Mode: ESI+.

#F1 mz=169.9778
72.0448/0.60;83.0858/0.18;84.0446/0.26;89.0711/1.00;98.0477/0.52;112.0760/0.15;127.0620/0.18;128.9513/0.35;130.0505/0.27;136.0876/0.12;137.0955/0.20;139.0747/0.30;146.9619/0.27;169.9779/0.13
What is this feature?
No formula scored well. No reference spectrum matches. It comes off at 405 s.

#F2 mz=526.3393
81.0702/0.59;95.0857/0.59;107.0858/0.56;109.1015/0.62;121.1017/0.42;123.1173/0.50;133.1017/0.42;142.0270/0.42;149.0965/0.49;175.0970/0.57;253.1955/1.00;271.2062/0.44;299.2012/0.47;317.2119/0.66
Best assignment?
Candidate ion formulas, none certain: C28H48NO8+ 0.55. Assuming C28H48NO8+: peaks explained: 317.2119 C20H29O3+, 271.2062 C19H27O+, 253.1955 C19H25+, 175.0970 C8H15O4+, 149.0965 C10H13O+, 123.1173 C9H15+, 109.1015 C8H13+, 107.0858 C8H11+, 95.0857 C7H11+, 81.0702 C6H9+. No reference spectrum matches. It comes off at 287 s.

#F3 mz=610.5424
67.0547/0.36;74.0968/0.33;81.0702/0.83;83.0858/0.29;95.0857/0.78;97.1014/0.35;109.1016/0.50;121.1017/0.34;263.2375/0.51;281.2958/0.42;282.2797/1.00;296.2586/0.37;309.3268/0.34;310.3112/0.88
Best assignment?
Candidate ion formulas, none certain: C37H72NO5+ 0.87. Assuming C37H72NO5+: assigned ions: 310.3112 C20H40NO+, 296.2586 C18H34NO2+, 282.2797 C18H36NO+, 263.2375 C18H31O+, 109.1016 C8H13+, 97.1014 C7H13+, 95.0857 C7H11+, 83.0858 C6H11+, 81.0702 C6H9+, 67.0547 C5H7+. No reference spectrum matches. It comes off at 409 s.

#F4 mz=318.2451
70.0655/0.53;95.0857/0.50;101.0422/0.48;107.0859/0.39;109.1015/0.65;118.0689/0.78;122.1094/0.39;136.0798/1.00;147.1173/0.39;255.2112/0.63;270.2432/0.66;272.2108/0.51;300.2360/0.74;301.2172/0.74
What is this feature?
C17H36NO2S+; most likely C17H35NO2S as [M+H]+. No structure assigned. Confidence 0.77. It comes off at 311 s.
Fragment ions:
70.0655 = C4H8N+
95.0857 = C7H11+
101.0422 = C5H9S+
107.0859 = C8H11+
109.1015 = C8H13+
118.0689 = C5H12NS+
136.0798 = C5H14NOS+ loss of C12H22O
147.1173 = C11H15+ loss of C6H21NO2S
270.2432 = C16H32NO2+ loss of CH4S
300.2360 = C17H34NOS+ loss of H2O
Structure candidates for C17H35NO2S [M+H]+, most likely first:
0.23 N-(1-hydroxy-4-methylsulfanylbutan-2-yl)dodecanamide, CCCCCCCCCCCC(=O)NC(CO)CCSC
0.77 none of these

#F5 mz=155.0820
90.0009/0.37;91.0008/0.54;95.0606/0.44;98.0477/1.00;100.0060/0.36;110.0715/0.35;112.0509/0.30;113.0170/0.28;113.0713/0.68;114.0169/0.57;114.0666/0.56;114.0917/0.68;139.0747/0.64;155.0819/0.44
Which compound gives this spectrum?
C7H11N2O2+; most likely C7H10N2O2 as [M+H]+. No structure assigned. It comes off at 401 s.

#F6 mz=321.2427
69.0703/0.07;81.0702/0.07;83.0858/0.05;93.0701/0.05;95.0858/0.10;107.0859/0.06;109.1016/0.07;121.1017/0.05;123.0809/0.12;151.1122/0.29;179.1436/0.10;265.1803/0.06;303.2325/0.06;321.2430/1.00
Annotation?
Losses from the precursor: H2O to 303.2325, C4H8 to 265.1803. By mass alone: 151.1122 C10H15O+, 123.0809 C8H11O+, 109.1016 C8H13+, 107.0859 C8H11+, 95.0858 C7H11+, 93.0701 C7H9+, 83.0858 C6H11+, 81.0702 C6H9+, 69.0703 C5H9+. No formula scored well. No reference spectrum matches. It comes off at 330 s.

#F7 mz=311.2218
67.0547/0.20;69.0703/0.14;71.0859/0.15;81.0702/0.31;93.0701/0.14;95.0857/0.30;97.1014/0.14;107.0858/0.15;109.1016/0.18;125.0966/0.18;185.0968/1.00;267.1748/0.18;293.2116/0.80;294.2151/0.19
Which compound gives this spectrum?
The ion is C18H31O4+. Confidence 1.00. It comes off at 300 s.
Fragment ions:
67.0547 = C5H7+
69.0703 = C5H9+
71.0859 = C5H11+
81.0702 = C6H9+
93.0701 = C7H9+
95.0857 = C7H11+
97.1014 = C7H13+
107.0858 = C8H11+
109.1016 = C8H13+
125.0966 = C8H13O+ loss of C10H18O3
293.2116 = C18H29O3+ loss of H2O

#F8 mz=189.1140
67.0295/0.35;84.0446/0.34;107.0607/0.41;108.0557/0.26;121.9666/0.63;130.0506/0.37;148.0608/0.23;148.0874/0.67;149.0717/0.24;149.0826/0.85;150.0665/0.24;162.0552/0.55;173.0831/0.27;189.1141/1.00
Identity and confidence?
Tentative composition C10H13N4+. It comes off at 388 s.

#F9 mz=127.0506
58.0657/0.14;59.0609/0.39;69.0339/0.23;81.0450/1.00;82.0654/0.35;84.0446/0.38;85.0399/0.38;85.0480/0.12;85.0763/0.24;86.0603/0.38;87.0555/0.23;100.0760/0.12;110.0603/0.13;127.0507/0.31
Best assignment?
C5H7N2O2+; most likely C5H6N2O2 as [M+H]+. No structure assigned. Confidence 0.72. It comes off at 426 s.
Fragment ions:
69.0339 = C4H5O+ loss of CH2N2O
81.0450 = C4H5N2+ loss of CH2O2
84.0446 = C4H6NO+ loss of HNCO
85.0399 = C3H5N2O+ loss of C2H2O
127.0507 = precursor

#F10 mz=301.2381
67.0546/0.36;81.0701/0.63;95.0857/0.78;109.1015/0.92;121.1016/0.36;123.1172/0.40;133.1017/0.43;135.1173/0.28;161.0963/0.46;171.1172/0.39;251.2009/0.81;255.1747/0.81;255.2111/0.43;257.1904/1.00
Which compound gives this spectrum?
C17H33O4+; most likely C17H32O4 as [M+H]+. No structure assigned. Likely class: Fatty Acyls. Confidence 0.93. It comes off at 287 s.
Fragment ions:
67.0546 = C5H7+
81.0701 = C6H9+
95.0857 = C7H11+
109.1015 = C8H13+ loss of C9H20O4
123.1172 = C9H15+ loss of C8H18O4
135.1173 = C10H15+ loss of C7H18O4
161.0963 = C11H13O+ loss of C6H20O3
251.2009 = C16H27O2+ loss of CH6O2
Structure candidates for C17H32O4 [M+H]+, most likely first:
0.49 methyl 16-hydroxy-9-oxohexadecanoate, COC(=O)CCCCCCCC(=O)CCCCCCCO
0.05 methyl 16-hydroxy-8-oxohexadecanoate, COC(=O)CCCCCCC(=O)CCCCCCCCO
0.46 none of these

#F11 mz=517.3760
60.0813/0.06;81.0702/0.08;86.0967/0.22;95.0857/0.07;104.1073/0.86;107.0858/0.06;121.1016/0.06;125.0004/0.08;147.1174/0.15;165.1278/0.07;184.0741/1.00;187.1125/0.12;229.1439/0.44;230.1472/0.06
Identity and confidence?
By mass alone: 165.1278 C11H17O+, 147.1174 C11H15+, 107.0858 C8H11+, 104.1073 C5H14NO+, 95.0857 C7H11+, 86.0967 C5H12N+, 81.0702 C6H9+, 60.0813 C3H10N+. Commonly read as 104.1073 (choline), though other structures fit. Candidate ion formulas, none certain: C29H49N4O4+ 0.20. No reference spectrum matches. It comes off at 292 s.

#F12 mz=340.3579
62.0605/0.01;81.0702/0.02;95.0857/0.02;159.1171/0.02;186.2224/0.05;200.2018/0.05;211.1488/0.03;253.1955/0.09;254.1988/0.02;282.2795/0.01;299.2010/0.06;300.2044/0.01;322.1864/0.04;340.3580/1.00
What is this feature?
By mass alone: 95.0857 C7H11+, 81.0702 C6H9+, 62.0605 C2H8NO+. No formula scored well. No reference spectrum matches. It comes off at 299 s.

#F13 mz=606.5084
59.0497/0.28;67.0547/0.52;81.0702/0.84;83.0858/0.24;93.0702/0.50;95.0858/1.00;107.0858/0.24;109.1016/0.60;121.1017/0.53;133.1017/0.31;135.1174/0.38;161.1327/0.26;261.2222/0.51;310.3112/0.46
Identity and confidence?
Tentative composition C37H68NO5+. Confidence 0.74. It comes off at 395 s.
Fragment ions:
59.0497 = C3H7O+
67.0547 = C5H7+
81.0702 = C6H9+
83.0858 = C6H11+
93.0702 = C7H9+
95.0858 = C7H11+
107.0858 = C8H11+
109.1016 = C8H13+
135.1174 = C10H15+
161.1327 = C12H17+
261.2222 = C18H29O+
310.3112 = C20H40NO+

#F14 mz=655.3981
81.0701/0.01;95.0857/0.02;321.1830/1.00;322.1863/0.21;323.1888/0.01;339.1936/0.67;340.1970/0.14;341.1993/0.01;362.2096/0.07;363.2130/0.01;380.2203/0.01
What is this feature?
Tentative composition C40H56NaO6+. Confidence 0.75. It comes off at 302 s.
Fragment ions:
321.1830 = C20H26NaO2+
339.1936 = C20H28NaO3+

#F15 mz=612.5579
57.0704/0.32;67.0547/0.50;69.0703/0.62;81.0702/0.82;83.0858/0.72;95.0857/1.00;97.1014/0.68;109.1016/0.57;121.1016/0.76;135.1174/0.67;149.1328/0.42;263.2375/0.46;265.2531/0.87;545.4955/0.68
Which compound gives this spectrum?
Tentative composition C37H74NO5+. Confidence 0.63. It comes off at 436 s.
Fragment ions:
57.0704 = C4H9+
67.0547 = C5H7+
69.0703 = C5H9+
81.0702 = C6H9+
83.0858 = C6H11+
95.0857 = C7H11+
97.1014 = C7H13+
109.1016 = C8H13+
135.1174 = C10H15+
149.1328 = C11H17+
263.2375 = C18H31O+
265.2531 = C18H33O+
545.4955 = C36H65O3+ loss of CH9NO2

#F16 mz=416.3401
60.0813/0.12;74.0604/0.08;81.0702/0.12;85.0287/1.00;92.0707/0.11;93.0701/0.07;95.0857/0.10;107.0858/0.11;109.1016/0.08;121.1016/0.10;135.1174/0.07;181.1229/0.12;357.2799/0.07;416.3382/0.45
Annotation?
By mass alone: 135.1174 C10H15+, 109.1016 C8H13+, 107.0858 C8H11+, 95.0857 C7H11+, 93.0701 C7H9+, 92.0707 C3H10NO2+, 85.0287 C4H5O2+, 81.0702 C6H9+, 74.0604 C3H8NO+, 60.0813 C3H10N+. Commonly read as 85.0287 (the acylcarnitine marker), though other structures fit. No formula scored well. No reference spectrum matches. It comes off at 275 s.

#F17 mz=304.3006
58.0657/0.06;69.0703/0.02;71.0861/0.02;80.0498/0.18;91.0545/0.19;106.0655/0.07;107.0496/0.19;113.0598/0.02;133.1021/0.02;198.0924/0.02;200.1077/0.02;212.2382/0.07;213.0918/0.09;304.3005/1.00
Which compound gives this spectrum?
[M]+ of C21H38N; a weak lead is Benzododecinium, CCCCCCCCCCCC[N+](C)(C)Cc1ccccc1 or something close to it. Confidence 0.56. It comes off at 450 s.
Fragment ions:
58.0657 = C3H8N+
69.0703 = C5H9+
71.0861 = C5H11+
80.0498 = C5H6N+
91.0545 = C7H7+
106.0655 = C7H8N+ loss of C14H30
212.2382 = C14H30N+ loss of C7H8
304.3005 = precursor
Structure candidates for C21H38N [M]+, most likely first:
0.56 Benzododecinium, CCCCCCCCCCCC[N+](C)(C)Cc1ccccc1
0.44 none of these

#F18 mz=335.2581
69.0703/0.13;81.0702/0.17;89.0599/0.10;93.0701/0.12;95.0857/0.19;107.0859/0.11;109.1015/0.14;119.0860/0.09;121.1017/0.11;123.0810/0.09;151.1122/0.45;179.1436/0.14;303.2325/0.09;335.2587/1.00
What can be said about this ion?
C21H35O3+; most likely C21H34O3 as [M+H]+. No structure assigned. Confidence 0.75. It comes off at 346 s.
Fragment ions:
69.0703 = C5H9+
81.0702 = C6H9+
93.0701 = C7H9+
95.0857 = C7H11+
107.0859 = C8H11+
109.1015 = C8H13+
119.0860 = C9H11+
123.0810 = C8H11O+
151.1122 = C10H15O+ loss of C11H20O2
179.1436 = C12H19O+ loss of C9H16O2
303.2325 = C20H31O2+ loss of CH4O
335.2587 = precursor

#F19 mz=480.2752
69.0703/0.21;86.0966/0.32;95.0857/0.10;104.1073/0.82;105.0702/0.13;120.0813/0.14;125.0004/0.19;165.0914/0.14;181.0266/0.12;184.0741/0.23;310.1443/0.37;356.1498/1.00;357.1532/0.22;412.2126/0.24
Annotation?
Losses from the precursor: C5H8 to 412.2126. Candidate ion formulas, none certain: C29H38NO5+ 0.69. The first would be C29H37NO5 as [M+H]+. Assuming C29H38NO5+: fragment formulas: 412.2126 C24H30NO5+, 356.1498 C20H22NO5+, 310.1443 C19H20NO3+, 165.0914 C10H13O2+, 120.0813 C8H10N+, 105.0702 C8H9+, 104.1073 C5H14NO+, 95.0857 C7H11+, 86.0966 C5H12N+, 69.0703 C5H9+. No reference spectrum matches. It comes off at 315 s.

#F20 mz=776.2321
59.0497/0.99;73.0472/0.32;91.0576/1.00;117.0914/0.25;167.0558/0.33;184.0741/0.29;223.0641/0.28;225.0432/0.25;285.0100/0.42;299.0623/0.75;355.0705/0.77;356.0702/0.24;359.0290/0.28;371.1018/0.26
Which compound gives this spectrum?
Likely siloxane background ion. Confidence 0.95. It comes off at 376 s.

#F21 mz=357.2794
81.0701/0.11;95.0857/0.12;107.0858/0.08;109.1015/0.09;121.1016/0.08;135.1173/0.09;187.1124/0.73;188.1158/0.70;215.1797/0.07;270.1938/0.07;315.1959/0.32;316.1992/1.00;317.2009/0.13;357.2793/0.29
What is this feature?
Tentative composition C24H37O2+. Some main peaks are unassigned, so the spectrum may be mixed. It comes off at 304 s.

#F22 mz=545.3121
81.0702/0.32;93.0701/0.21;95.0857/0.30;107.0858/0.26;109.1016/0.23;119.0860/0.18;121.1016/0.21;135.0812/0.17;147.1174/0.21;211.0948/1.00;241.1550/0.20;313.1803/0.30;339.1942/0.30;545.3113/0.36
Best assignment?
By mass alone: 147.1174 C11H15+, 135.0812 C9H11O+, 119.0860 C9H11+, 109.1016 C8H13+, 107.0858 C8H11+, 95.0857 C7H11+, 93.0701 C7H9+, 81.0702 C6H9+. No formula scored well. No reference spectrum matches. It comes off at 281 s.

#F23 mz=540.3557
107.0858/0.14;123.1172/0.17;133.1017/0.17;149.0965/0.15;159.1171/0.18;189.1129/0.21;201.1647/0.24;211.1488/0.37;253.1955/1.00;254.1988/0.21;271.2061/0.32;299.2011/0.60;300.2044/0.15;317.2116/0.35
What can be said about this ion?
By mass alone: 159.1171 C12H15+, 149.0965 C10H13O+, 123.1172 C9H15+, 107.0858 C8H11+. No formula scored well. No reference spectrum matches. It comes off at 279 s.

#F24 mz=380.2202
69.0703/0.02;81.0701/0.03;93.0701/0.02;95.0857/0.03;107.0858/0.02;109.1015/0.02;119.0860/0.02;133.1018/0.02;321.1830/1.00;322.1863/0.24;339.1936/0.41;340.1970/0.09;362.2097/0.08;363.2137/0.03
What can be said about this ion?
Candidate ion formulas, none certain: C17H35NO6P+ 0.55. The first would be C17H34NO6P as [M+H]+. Assuming C17H35NO6P+: fragments: 362.2097 C17H33NO5P+, 339.1936 C15H32O6P+, 321.1830 C15H30O5P+. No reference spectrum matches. It comes off at 302 s.

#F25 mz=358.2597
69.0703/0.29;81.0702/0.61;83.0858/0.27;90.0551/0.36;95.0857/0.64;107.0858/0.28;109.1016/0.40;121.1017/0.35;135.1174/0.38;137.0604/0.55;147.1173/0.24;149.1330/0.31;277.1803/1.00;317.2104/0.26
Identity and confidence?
Candidate ion formulas, none certain: C19H36NO5+ 0.87. Assuming C19H36NO5+: assigned ions: 277.1803 C17H25O3+, 149.1330 C11H17+, 147.1173 C11H15+, 137.0604 C8H9O2+, 135.1174 C10H15+, 109.1016 C8H13+, 107.0858 C8H11+, 95.0857 C7H11+, 90.0551 C3H8NO2+, 83.0858 C6H11+, 81.0702 C6H9+, 69.0703 C5H9+. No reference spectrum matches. It comes off at 322 s.

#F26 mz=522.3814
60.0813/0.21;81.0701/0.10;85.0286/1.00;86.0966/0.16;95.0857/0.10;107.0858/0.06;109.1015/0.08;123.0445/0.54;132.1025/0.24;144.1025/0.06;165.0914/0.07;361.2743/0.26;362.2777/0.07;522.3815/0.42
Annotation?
C30H52NO6+; most likely C30H51NO6 as [M+H]+. No structure assigned. Confidence 0.81. It comes off at 296 s.
Fragment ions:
60.0813 = C3H10N+
81.0701 = C6H9+
85.0286 = C4H5O2+
86.0966 = C5H12N+
95.0857 = C7H11+
107.0858 = C8H11+
109.1015 = C8H13+
123.0445 = C7H7O2+
132.1025 = C6H14NO2+
144.1025 = C7H14NO2+
165.0914 = C10H13O2+
361.2743 = C23H37O3+ loss of C7H15NO3
522.3815 = precursor
Structure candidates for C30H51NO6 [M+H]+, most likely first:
0.13 C[N+](C)(C)CC(CC(=O)[O-])OC(=O)CCCCCCCCCCCCCCCCc1cc(O)cc(O)c1 (in silico)
0.04 CC(CCCCCCCCCCCCCCc1cc(O)cc(O)c1)C(=O)OC(CC(=O)[O-])C[N+](C)(C)C (in silico)
0.83 none of these

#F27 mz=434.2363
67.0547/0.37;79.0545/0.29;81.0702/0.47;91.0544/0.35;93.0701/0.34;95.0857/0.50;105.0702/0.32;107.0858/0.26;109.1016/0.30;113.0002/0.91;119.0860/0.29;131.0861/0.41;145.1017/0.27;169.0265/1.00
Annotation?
The ion is C24H36NO4S+. A better scan would help confirm this. Confidence 0.97. It comes off at 311 s.
Fragment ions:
67.0547 = C5H7+
79.0545 = C6H7+
81.0702 = C6H9+
91.0544 = C7H7+
93.0701 = C7H9+
95.0857 = C7H11+
105.0702 = C8H9+
107.0858 = C8H11+
109.1016 = C8H13+
119.0860 = C9H11+
131.0861 = C10H11+
145.1017 = C11H13+

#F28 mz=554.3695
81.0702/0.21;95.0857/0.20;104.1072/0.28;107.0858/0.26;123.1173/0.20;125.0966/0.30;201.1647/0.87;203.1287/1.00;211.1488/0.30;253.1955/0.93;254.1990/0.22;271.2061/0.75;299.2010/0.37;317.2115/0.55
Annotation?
Tentative composition C30H52NO8+. Confidence 0.70. It comes off at 305 s.
Fragment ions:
81.0702 = C6H9+
95.0857 = C7H11+
107.0858 = C8H11+
123.1173 = C9H15+
125.0966 = C8H13O+
201.1647 = C15H21+
203.1287 = C10H19O4+
211.1488 = C16H19+
253.1955 = C19H25+
271.2061 = C19H27O+
299.2010 = C20H27O2+
317.2115 = C20H29O3+

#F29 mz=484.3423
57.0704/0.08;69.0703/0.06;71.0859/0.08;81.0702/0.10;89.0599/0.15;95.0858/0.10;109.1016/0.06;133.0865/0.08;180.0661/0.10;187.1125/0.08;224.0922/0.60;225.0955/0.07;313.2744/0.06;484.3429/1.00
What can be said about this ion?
By mass alone: 109.1016 C8H13+, 95.0858 C7H11+, 89.0599 C4H9O2+, 81.0702 C6H9+, 71.0859 C5H11+, 69.0703 C5H9+, 57.0704 C4H9+. Commonly read as 89.0599 (polyethylene glycol unit), though other structures fit. No formula scored well. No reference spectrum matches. It comes off at 316 s.

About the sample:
Organism: Mus musculus
Instrument: Q-Exactive
Sample metadata: material: feces
Data set: assorted dataset
Repository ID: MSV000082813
